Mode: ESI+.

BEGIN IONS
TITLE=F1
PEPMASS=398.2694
179.0827 106
180.0850 116
182.0737 104
185.0967 85 C13H13O+
197.0954 392 C14H13O+
225.0911 999 C15H13O2+ (C10H23NO lost)
236.1279 135 C13H18NO3+ (C12H18 lost)
236.1816 93
243.0985 93
255.1125 104
261.0219 144
267.0854 103
278.1685 93
285.1033 91
286.1816 104
294.2474 85
324.1945 318 C21H26NO2+ (C4H10O lost)
325.2061 135
END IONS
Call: Tentative composition C25H36NO3+. Estimated probability 0.81. Elutes at 5.2 min.

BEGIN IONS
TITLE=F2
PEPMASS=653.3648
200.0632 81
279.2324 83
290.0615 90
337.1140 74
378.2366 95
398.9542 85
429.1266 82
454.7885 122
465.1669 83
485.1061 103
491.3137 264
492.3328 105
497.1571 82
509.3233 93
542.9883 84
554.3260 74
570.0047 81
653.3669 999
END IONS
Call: Tentative composition C36H54NaO9+. Elutes at 5.7 min.

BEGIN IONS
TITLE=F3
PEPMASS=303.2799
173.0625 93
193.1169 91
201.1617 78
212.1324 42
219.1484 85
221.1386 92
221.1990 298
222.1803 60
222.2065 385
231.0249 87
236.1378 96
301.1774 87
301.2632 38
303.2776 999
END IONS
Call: Tentative composition C20H35N2+. This scan alone may not settle the call. Elutes at 5.9 min.

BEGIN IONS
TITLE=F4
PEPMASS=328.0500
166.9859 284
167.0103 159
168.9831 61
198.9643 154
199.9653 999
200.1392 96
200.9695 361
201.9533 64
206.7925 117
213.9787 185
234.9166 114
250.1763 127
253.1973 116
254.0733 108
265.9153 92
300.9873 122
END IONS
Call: Reads as inorganic or metal-containing ion. Estimated probability 0.65. Elutes at 7.0 min.

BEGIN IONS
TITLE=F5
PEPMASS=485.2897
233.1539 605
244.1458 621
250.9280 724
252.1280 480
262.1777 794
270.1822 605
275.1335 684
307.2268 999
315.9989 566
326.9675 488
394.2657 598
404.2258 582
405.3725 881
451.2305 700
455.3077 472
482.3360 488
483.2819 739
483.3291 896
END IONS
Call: Tentative composition C29H41O6+. Much of the strong signal is not assigned to this ion. Elutes at 7.7 min.

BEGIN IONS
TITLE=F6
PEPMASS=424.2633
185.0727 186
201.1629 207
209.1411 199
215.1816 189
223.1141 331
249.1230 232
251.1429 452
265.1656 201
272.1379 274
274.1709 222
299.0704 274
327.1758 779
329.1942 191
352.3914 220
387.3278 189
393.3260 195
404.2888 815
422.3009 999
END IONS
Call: Ion formula C30H34NO+; adduct and structure open. This scan alone may not settle the call. Much of the strong signal is not assigned to this ion. Elutes at 8.3 min.

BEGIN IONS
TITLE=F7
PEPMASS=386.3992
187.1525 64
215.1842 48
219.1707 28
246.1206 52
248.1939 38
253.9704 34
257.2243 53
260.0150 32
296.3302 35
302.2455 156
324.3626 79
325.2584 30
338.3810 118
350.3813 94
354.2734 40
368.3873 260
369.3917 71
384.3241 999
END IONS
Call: Tentative composition C24H52NO2+. Much of the strong signal is not assigned to this ion. Elutes at 8.7 min.

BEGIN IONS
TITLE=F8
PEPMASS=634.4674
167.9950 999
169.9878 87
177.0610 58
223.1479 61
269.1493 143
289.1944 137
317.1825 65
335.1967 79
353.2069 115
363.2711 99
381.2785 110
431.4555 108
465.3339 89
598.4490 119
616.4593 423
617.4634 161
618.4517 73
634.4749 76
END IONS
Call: Tentative composition C37H64NO7+. This scan alone may not settle the call. Much of the strong signal is not assigned to this ion. Elutes at 9.3 min.

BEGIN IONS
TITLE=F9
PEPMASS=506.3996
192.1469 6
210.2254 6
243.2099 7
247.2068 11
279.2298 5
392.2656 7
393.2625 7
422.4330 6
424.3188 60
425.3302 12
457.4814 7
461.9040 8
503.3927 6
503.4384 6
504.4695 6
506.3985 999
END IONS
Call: Tentative formulas, best first: C34H52NO2+ 0.24. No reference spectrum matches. Elutes at 10.2 min.

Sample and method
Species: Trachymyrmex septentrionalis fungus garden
Mass spectrometer: maXis
Study design: Fungus garden samples from the ant Trachymyrmex septentrionalis were collected at several sites and extracted for untargeted LC-MS/MS. The data serve as a test set for the Network Annotation Propagation tool, with no experimental comparison.
Extract: dichloromethane/methanol
Method: C18 reversed phase, ESI, maXis Q-TOF
Material: fungus garden
Data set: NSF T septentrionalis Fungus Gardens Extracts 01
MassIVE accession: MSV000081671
